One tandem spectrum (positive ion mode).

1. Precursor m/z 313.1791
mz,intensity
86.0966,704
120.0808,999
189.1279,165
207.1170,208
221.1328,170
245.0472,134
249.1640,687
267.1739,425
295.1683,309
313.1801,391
Neutral losses: H2O to 295.1683, CH2O2 to 267.1739, CH2O2 + H2O to 249.1640. Small ions: 120.0808 C8H10N+, 86.0966 C5H12N+. Commonly read as 120.0808 (phenylalanine immonium), 86.0966 (leucine or isoleucine immonium), though other structures fit. No formula scored well. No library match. Eluted at 175 s.

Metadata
Sample origin: Rattus norvegicus
Acquired on: maXis
Sample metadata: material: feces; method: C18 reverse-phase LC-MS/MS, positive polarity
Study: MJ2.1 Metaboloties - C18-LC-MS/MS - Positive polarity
